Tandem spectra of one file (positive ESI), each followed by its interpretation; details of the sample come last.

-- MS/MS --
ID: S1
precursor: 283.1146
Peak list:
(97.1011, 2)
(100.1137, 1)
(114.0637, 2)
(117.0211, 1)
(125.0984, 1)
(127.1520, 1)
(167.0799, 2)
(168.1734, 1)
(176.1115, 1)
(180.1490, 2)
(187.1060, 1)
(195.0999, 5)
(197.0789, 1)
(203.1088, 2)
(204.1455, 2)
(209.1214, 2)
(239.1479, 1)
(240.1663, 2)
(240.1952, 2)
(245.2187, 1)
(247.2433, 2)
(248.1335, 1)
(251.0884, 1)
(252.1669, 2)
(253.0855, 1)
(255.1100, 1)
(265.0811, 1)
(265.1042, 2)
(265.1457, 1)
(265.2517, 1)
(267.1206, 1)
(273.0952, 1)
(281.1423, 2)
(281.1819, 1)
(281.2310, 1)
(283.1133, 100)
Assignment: Best ion formula, uncertain: C12H20NaO6+. Another ion of the same compound would help confirm this. Eluted at 177 s.

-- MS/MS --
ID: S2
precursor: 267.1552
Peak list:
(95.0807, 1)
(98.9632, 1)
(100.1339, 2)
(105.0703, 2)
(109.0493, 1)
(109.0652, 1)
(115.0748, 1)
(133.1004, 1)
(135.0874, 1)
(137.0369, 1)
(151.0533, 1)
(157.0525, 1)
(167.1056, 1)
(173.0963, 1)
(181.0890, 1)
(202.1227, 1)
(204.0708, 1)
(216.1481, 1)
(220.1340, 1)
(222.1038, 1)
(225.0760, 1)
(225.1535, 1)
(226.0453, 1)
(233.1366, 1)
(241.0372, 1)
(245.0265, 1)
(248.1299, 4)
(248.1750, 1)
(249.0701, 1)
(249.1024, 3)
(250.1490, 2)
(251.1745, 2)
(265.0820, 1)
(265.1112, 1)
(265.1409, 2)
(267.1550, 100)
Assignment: The ion is C13H24NaO4+. A better scan would help confirm this. Eluted at 168 s.

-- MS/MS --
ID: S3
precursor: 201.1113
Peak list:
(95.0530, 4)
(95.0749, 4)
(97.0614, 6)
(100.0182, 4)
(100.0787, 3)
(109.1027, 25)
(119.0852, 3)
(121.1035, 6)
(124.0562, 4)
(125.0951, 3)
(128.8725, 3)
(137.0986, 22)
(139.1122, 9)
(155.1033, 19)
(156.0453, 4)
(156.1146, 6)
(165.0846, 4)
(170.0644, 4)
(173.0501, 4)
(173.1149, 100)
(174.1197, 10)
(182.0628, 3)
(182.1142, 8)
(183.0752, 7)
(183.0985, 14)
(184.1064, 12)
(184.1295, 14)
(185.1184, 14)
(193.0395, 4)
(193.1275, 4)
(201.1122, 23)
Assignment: The ion is C10H17O4+. A better scan would help confirm this. Eluted at 172 s.

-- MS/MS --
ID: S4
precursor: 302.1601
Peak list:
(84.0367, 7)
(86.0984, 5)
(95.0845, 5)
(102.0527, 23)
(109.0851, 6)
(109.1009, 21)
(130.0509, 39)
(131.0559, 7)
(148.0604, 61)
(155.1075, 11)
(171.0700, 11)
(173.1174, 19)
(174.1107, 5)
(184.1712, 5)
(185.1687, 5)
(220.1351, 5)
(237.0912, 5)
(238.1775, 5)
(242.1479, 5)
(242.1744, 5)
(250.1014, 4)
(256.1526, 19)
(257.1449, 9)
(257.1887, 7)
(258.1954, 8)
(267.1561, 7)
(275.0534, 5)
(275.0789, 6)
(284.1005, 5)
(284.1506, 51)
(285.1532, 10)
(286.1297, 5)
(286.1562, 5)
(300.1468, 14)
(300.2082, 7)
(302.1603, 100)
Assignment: Best ion formula, uncertain: C14H24NO6+. Likely class: Carboxylic acids and derivatives. Eluted at 170 s.
Peak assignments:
  m/z 95.0845 C7H11+
  m/z 109.1009 C8H13+ (C6H11NO6 lost)
  m/z 130.0509 C5H8NO3+ (C9H16O3 lost)
  m/z 148.0604 C5H10NO4+ (C9H14O2 lost)
  m/z 155.1075 C9H15O2+ (C5H9NO4 lost)
  m/z 173.1174 C9H17O3+ (C5H7NO3 lost)
  m/z 174.1107 C8H16NO3+ (C6H8O3 lost)
  m/z 184.1712 C11H22NO+ (C3H2O5 lost)
  m/z 220.1351 C13H18NO2+ (CH6O4 lost)
  m/z 256.1526 C13H22NO4+ (CH2O2 lost)
  m/z 284.1506 C14H22NO5+ (H2O lost)
  m/z 286.1297 C13H20NO6+ (CH4 lost)
  m/z 302.1603 C14H24NO6+ (precursor)

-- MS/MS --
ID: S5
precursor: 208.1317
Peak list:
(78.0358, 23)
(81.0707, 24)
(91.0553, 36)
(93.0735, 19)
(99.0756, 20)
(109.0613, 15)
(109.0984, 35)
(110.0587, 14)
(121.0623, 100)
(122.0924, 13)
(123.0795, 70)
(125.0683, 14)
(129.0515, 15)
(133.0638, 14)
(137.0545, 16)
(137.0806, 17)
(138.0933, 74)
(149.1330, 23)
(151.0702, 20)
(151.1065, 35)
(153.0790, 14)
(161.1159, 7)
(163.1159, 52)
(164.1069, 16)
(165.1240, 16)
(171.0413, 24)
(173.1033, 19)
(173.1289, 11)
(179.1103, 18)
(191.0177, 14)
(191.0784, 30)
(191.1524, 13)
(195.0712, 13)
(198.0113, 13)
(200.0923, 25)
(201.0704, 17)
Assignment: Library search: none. Formula: undetermined. By mass alone: 149.1330 C11H17+, 81.0707 C6H9+. Eluted at 176 s.

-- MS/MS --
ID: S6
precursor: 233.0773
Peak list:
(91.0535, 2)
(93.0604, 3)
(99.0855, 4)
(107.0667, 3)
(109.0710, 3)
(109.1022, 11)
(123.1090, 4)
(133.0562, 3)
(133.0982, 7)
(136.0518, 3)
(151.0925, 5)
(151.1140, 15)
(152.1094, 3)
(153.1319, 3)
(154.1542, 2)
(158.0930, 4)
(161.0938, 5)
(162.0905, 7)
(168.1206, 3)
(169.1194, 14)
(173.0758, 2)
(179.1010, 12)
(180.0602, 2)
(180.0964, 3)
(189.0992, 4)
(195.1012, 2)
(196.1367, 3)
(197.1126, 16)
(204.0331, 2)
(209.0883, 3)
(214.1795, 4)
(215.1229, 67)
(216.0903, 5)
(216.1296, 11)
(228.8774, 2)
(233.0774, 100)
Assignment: Best ion formula, uncertain: C11H14NaO4+. Another ion of the same compound would help confirm this. Some main peaks are unassigned, so the spectrum may be mixed. Eluted at 182 s.

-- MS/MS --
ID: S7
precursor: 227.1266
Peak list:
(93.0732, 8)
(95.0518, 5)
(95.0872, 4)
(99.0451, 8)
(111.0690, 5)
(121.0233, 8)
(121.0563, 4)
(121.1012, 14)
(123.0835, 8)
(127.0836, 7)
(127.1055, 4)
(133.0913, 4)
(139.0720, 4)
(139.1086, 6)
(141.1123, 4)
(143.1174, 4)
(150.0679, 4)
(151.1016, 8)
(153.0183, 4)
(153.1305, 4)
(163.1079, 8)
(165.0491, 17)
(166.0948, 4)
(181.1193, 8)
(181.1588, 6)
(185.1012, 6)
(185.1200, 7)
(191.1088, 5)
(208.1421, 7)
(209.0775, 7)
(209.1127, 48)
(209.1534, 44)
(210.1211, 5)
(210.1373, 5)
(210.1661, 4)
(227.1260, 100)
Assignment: Best ion formula, uncertain: C12H19O4+. Eluted at 168 s.

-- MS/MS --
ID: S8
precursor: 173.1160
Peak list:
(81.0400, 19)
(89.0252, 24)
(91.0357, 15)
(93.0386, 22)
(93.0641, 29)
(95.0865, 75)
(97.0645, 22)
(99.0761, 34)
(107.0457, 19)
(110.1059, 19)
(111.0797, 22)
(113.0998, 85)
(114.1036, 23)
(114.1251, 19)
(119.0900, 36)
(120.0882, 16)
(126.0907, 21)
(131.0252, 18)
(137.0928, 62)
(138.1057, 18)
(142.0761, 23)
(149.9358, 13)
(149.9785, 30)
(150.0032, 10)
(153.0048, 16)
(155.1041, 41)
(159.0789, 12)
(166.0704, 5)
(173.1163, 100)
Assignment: Best ion formula, uncertain: C9H17O3+. Eluted at 174 s.

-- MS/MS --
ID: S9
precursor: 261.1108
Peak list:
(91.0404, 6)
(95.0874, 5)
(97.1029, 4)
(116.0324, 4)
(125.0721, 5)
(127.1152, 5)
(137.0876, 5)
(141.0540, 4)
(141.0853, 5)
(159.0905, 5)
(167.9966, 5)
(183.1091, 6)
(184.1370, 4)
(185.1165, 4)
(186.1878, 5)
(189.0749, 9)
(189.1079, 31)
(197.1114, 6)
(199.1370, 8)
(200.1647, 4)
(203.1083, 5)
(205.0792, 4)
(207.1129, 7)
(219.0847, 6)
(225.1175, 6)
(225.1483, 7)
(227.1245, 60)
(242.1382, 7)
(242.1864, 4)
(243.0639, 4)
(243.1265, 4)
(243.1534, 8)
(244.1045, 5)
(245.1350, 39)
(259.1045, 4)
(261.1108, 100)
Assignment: Best ion formula, uncertain: C13H18NaO4+. Another ion of the same compound would help confirm this. Eluted at 174 s.

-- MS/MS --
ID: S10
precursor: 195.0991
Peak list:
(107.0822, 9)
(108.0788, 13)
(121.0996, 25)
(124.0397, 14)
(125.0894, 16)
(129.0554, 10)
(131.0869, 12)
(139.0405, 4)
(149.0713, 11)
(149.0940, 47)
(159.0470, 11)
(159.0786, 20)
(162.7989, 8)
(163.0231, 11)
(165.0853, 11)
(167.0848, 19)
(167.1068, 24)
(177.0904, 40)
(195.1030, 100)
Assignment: The ion is C11H15O3+. A better scan would help confirm this. Eluted at 169 s.

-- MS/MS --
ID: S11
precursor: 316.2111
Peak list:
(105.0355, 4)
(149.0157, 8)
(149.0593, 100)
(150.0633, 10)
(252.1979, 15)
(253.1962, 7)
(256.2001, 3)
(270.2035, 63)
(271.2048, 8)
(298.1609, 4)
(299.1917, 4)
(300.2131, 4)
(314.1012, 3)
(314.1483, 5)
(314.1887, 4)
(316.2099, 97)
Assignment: Best ion formula, uncertain: C16H30NO5+. A better scan would help confirm this. Eluted at 177 s.
Peak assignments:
  m/z 149.0593 C9H9O2+ (C7H21NO3 lost)
  m/z 252.1979 C15H26NO2+ (CH2O2 + H2O lost)
  m/z 270.2035 C15H28NO3+ (CH2O2 lost)
  m/z 316.2099 C16H30NO5+ (precursor)

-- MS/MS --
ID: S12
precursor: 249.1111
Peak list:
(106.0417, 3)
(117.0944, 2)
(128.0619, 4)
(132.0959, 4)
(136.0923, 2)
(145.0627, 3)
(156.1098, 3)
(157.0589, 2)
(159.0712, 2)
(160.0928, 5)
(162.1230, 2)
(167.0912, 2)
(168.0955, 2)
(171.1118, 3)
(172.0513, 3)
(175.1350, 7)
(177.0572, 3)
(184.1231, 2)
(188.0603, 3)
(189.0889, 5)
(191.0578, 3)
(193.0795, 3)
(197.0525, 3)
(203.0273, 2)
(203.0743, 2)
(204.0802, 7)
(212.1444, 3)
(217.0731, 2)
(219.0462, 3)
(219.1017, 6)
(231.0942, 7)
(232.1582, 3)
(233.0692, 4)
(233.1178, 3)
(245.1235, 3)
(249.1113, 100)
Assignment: Best ion formula, uncertain: C14H17O4+. A better scan would help confirm this. Eluted at 172 s.

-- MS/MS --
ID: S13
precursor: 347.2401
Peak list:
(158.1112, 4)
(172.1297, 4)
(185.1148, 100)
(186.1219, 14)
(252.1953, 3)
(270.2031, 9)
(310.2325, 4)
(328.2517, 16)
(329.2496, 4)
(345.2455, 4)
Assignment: Best ion formula, uncertain: C16H36NaO6+. A better scan would help confirm this. Eluted at 177 s.
Peak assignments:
  m/z 185.1148 C8H18NaO3+ (C8H18O3 lost)

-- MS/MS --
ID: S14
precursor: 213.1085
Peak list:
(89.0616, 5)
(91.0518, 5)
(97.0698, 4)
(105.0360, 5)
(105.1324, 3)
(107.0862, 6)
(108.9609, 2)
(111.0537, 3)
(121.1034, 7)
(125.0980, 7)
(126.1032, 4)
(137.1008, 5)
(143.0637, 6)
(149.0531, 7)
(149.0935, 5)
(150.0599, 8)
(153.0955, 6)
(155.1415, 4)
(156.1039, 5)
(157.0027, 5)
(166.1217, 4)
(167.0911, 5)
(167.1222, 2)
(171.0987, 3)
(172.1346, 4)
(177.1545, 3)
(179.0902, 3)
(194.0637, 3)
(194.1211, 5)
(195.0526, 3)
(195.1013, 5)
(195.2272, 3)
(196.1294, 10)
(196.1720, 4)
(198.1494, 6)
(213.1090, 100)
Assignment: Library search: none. Formula: undetermined. Neutral losses: C2H2O to 171.0987, CH2O2 + H2O to 149.0935. By mass alone: 107.0862 C8H11+. Eluted at 174 s.

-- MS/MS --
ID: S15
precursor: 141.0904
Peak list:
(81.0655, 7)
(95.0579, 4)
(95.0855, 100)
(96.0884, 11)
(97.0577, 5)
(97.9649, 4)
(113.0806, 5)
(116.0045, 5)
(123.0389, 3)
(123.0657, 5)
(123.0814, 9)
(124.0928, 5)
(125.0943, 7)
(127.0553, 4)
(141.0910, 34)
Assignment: The ion is C8H13O2+. A better scan would help confirm this. Eluted at 168 s.
Peak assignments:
  m/z 95.0855 C7H11+ (CH2O2 lost)
  m/z 123.0814 C8H11O+ (H2O lost)
  m/z 141.0910 C8H13O2+ (precursor)

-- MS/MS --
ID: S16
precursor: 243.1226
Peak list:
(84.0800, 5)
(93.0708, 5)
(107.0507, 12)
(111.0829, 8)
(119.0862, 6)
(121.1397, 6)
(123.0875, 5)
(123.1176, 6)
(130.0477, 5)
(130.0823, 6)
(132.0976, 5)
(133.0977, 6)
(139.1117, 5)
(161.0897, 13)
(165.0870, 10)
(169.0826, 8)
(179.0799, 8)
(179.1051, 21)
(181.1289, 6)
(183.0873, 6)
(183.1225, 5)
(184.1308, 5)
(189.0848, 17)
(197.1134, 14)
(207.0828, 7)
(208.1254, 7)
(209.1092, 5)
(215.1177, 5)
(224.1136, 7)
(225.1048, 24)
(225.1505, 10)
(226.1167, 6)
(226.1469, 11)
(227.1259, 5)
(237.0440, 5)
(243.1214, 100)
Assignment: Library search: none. Formula: undetermined. Neutral losses: C5H8O4 to 111.0829. By mass alone: 123.1176 C9H15+, 119.0862 C9H11+, 93.0708 C7H9+, 84.0800 C5H10N+. Eluted at 178 s.

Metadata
Organism: Homo sapiens
Instrument: maXis
Extract: 80% methanol
Material: skin swab
Clinical group: deceased
Method: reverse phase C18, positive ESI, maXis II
Treatment: decomposition of donor body outdoors
Dataset: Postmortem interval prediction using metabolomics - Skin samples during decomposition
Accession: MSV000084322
